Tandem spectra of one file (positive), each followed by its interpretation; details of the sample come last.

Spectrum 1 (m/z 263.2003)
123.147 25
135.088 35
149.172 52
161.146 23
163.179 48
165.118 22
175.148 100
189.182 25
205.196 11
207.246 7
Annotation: Best ion formula, uncertain: C17H27O2+. Some main peaks are unassigned, so the spectrum may be mixed. RT 20.9 min.

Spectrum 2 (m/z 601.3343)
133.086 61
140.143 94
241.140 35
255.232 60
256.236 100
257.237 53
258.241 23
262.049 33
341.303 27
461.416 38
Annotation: Ion formula C27H54O12P+; adduct and structure open. Another ion of the same compound would help confirm this. RT 20.8 min.

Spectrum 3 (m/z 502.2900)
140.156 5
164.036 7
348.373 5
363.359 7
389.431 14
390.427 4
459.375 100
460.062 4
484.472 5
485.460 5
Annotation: Ion formula C23H46NNaO7P+; adduct and structure open. A better scan would help confirm this. Some main peaks are unassigned, so the spectrum may be mixed. RT 20.6 min.

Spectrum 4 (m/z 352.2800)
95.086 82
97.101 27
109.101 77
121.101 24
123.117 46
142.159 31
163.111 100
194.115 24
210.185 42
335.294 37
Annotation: By mass alone: 142.159 C9H20N+, 123.117 C9H15+, 121.101 C9H13+, 109.101 C8H13+, 97.101 C7H13+, 95.086 C7H11+. RT 20.8 min.

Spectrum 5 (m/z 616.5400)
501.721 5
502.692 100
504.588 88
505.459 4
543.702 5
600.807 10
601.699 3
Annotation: Likely inorganic or metal-containing ion. A better scan would help confirm this. (p = 0.78). RT 20.7 min.

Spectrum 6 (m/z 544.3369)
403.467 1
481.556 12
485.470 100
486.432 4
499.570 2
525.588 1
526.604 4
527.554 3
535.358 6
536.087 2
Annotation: Best ion formula, uncertain: C28H51NO7P+. A better scan would help confirm this. Some main peaks are unassigned, so the spectrum may be mixed. RT 20.7 min.

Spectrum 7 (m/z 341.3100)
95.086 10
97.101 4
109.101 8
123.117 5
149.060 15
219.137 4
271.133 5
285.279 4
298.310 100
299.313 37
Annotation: By mass alone: 123.117 C9H15+, 109.101 C8H13+, 95.086 C7H11+. RT 20.8 min.

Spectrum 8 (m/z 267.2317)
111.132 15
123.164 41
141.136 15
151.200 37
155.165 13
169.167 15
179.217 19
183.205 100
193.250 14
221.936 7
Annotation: Ion formula C17H31O2+; adduct and structure open. A better scan would help confirm this. Some main peaks are unassigned, so the spectrum may be mixed. RT 20.8 min.

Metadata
Organism: Homo sapiens
MS platform: LTQ Orbitrap Velos
Material: primary human airway epithelial cells
Treatment: icMERS-CoV infection
Method: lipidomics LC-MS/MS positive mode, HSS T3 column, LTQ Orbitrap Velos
Time: 24 h
Dataset: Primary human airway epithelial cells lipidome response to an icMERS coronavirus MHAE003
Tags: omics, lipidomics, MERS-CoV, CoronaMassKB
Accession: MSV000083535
